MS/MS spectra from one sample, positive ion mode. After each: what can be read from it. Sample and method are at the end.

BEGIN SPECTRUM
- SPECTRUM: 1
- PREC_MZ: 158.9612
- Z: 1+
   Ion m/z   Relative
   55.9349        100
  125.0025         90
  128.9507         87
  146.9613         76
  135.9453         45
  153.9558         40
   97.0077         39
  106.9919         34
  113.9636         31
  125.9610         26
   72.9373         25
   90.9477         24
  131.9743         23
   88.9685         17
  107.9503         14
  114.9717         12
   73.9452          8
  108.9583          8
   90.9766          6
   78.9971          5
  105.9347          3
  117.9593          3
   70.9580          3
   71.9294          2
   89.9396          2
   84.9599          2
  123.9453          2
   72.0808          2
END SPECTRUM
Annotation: Reads as inorganic or metal-containing ion. Eluted at 222 s.

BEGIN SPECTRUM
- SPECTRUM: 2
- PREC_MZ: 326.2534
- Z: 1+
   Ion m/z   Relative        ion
   59.0495        100   C3H7O+
  117.0910         37 C6H13O2+
  309.2257         15
  175.1328          4 C9H19O3+ (C6H17NO3 lost)
   57.0338          4
  289.7871          3
  123.0430          3
  215.1257          3
  115.0758          3
  139.8283          3
  163.9168          3
END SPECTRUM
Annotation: Likely PPG (5), CC(O)COC(C)COC(C)COC(C)COC(C)CO (C15H32O6, [M+NH4]+). Eluted at 208 s.
Candidates for C15H32O6 [M+NH4]+, with the chance of each: PPG (5), CC(O)COC(C)COC(C)COC(C)COC(C)CO: 71%; OCCCOCCCOCCCOCCCOCCCO: 9%; CC(O)COCC(C)OC(C)COCC(C)OC(C)CO: 3%; not listed: 17%

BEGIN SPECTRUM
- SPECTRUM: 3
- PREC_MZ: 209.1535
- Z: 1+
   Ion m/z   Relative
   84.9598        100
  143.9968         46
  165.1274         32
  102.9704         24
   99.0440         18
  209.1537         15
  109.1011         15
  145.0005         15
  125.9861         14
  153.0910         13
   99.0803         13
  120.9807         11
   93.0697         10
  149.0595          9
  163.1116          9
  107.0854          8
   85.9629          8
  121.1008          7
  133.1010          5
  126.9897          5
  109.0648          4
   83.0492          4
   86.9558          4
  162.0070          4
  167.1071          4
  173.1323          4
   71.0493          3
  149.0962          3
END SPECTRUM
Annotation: Composition C13H21O2+; not identified further. This scan alone may not settle the call. Some main peaks are unassigned, so the spectrum may be mixed. Eluted at 220 s.

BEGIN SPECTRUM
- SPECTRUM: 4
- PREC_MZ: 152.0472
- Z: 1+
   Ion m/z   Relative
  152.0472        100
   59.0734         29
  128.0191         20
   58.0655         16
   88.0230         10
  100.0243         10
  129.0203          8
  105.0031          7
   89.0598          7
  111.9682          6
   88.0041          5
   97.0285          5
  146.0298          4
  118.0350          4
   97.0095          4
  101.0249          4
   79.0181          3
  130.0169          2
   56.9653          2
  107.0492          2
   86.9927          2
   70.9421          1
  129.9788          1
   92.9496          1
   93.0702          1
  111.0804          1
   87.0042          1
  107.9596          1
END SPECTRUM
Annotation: Best ion formula, uncertain: C6H11KNO+. This ion alone may not settle the call. Eluted at 209 s.

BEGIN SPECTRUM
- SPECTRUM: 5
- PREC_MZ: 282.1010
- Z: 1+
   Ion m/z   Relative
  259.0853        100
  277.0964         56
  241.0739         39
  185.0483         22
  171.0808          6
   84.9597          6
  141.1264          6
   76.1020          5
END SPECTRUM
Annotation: Reads as metal adduct ion. Eluted at 220 s.

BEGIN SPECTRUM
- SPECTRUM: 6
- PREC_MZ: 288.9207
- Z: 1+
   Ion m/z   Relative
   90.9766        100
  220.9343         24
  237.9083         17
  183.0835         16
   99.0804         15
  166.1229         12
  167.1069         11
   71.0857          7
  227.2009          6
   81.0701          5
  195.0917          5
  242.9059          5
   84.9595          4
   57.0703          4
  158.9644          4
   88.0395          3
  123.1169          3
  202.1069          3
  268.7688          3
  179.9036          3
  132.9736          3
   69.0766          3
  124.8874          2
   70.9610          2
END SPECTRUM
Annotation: By mass alone: 71.0857 C5H11+. Eluted at 211 s.

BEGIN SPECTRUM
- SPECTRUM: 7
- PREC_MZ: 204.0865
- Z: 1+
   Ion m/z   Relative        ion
   60.0448        100 C2H6NO+ (C6H8O4 lost)
  139.9821         41
   84.9599         27
   85.0285         11 C4H5O2+ (C4H9NO3 lost)
  105.0698         11
  113.9638         10
  163.0022         10
  144.0446          8
  204.0862          8 precursor
  162.0073          7
  123.0809          6
  146.0600          6
  145.1010          6
  188.0721          6
   81.0702          5 C6H9+ (C2H5NO5 lost)
  128.9511          5
   88.0986          4
END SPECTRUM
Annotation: Best ion formula, uncertain: C8H14NO5+. The call may need more than this one scan. Eluted at 213 s.

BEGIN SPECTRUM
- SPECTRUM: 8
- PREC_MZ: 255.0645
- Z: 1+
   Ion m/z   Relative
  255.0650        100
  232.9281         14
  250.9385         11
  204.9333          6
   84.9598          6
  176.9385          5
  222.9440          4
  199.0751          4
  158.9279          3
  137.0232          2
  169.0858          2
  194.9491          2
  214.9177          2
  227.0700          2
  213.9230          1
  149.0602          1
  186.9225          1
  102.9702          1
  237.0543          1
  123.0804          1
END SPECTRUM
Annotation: Reads as inorganic or metal-containing ion. Eluted at 218 s.

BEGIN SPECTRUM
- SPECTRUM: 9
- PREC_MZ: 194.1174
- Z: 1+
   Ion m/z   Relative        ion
  194.1175        100 precursor
  135.0440         53 C8H7O2+ (C3H9N lost)
   58.0656         15 C3H8N+ (C8H8O2 lost)
   89.0598          3
  107.0490          3 C7H7O+ (C4H9NO lost)
  136.0476          2
  109.9589          1
  133.0858          1
  186.1210          1
END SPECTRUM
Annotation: [M]+ of C11H16NO2; best candidate, uncertain: (4-carboxyphenyl)methyl-trimethylazanium, C[N+](C)(C)Cc1ccc(C(=O)O)cc1. Eluted at 219 s.
Candidates for C11H16NO2 [M]+, with the chance of each: (4-carboxyphenyl)methyl-trimethylazanium, C[N+](C)(C)Cc1ccc(C(=O)O)cc1: 58%; (3-carboxyphenyl)methyl-trimethylazanium, C[N+](C)(C)Cc1cccc(C(=O)O)c1: 6%; not listed: 36%

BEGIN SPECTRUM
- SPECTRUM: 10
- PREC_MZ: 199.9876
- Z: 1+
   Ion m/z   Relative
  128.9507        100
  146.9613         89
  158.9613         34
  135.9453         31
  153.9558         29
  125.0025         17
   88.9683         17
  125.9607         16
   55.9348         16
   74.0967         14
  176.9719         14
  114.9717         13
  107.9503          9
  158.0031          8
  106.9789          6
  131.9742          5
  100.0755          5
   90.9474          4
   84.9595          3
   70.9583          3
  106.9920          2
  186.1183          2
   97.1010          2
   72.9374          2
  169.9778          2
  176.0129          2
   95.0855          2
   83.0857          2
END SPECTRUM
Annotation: Reads as inorganic or metal-containing ion. Eluted at 221 s.

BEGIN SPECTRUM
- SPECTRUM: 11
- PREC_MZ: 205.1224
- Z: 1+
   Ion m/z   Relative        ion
  105.0699        100 C8H9+ (C5H8O2 lost)
   60.0448         51
  145.1012         20 C11H13+ (C2H4O2 lost)
  113.9635         11
  126.0803         11
   62.9821         10
  143.0850         10 C11H11+ (C2H6O2 lost)
  128.9506         10
  146.0596          9
   84.0809          8
  131.9743          8
  182.9561          7
  139.9816          7
  183.1386          6
  140.9818          6
  163.9399          5
  188.0701          5
  136.9528          5
  141.9777          5
   89.1062          5
END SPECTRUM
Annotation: Best ion formula, uncertain: C13H17O2+. Possibly formed in the source. Eluted at 212 s.

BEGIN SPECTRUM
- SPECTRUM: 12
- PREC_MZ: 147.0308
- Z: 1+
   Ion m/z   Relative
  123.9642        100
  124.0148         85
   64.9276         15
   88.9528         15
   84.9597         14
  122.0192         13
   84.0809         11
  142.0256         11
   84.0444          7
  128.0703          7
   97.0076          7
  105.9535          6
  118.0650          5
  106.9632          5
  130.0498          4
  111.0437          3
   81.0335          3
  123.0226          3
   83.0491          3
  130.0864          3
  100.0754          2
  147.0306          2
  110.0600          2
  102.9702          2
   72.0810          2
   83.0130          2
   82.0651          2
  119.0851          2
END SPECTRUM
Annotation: By mass alone: 84.0444 C4H6NO+. Eluted at 220 s.

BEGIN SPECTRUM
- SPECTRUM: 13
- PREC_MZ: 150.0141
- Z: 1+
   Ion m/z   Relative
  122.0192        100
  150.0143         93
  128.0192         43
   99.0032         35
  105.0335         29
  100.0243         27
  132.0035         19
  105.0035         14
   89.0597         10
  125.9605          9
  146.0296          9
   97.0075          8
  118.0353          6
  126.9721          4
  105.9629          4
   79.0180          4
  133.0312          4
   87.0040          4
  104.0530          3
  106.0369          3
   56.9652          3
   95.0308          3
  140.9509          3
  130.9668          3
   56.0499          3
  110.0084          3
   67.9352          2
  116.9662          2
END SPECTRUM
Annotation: Precursor loses H2O to 132.0035, CO to 122.0192. Eluted at 210 s.

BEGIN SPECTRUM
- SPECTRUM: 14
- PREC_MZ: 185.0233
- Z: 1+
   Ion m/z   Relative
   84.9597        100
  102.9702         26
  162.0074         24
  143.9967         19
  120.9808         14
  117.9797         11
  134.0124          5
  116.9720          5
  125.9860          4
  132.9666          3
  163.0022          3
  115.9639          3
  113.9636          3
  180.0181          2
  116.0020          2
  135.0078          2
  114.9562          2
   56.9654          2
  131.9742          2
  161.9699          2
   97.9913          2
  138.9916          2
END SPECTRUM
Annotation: Likely calcium adduct ion: CaC5H9N2O3+. Eluted at 214 s.

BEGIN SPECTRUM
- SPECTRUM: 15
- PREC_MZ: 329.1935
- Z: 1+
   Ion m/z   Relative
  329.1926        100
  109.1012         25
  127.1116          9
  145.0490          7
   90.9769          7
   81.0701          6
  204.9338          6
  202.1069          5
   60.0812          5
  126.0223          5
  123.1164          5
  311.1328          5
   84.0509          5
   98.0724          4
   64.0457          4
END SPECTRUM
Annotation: By mass alone: 127.1116 C8H15O+, 123.1164 C9H15+, 109.1012 C8H13+, 81.0701 C6H9+, 60.0812 C3H10N+. Eluted at 211 s.

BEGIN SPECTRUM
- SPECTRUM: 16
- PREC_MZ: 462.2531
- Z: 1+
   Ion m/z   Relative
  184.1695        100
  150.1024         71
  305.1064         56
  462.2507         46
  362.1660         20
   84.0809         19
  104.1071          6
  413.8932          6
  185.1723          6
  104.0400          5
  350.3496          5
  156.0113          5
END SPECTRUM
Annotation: Candidate ion formulas, none certain: C31H32N3O+ 0.65. Top candidate: [M+H]+ of C31H31N3O. Under C31H32N3O+: peaks explained: 362.1660 C25H20N3+, 305.1064 C22H13N2+, 184.1695 C11H22NO+, 150.1024 C8H12N3+, 104.1071 C5H14NO+, 84.0809 C5H10N+. Eluted at 214 s.

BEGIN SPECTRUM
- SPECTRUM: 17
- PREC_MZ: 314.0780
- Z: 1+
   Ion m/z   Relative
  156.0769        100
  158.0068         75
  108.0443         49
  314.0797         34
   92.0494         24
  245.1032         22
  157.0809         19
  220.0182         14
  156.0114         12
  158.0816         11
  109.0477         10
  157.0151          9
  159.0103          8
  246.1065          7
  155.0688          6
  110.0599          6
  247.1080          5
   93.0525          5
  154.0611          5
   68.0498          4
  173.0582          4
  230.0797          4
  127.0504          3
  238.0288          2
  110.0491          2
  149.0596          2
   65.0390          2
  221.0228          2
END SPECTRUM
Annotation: By mass alone: 158.0816 C7H12NO3+, 156.0769 C6H10N3O2+, 110.0599 C6H8NO+, 108.0443 C6H6NO+, 92.0494 C6H6N+. Eluted at 217 s.

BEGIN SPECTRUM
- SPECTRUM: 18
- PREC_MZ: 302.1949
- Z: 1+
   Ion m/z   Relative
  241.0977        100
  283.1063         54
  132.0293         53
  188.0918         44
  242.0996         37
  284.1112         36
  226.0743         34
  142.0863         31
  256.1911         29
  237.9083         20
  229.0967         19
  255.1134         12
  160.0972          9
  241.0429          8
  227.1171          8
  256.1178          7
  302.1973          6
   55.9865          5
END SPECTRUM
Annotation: Best ion formula, uncertain: C15H28NO5+. This scan alone may not settle the call. Some main peaks are unassigned, so the spectrum may be mixed. Eluted at 212 s.

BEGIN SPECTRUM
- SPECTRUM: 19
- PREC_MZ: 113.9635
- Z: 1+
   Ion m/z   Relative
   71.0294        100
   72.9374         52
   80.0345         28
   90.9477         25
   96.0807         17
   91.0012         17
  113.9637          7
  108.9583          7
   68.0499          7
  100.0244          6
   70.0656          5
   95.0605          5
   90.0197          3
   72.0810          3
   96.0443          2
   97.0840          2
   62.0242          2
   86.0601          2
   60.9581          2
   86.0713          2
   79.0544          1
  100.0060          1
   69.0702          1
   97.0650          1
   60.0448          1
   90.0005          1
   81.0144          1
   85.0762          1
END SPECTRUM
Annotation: Likely iron adduct ion: FeC2H4NO+. This scan alone may not settle the call. Eluted at 218 s.
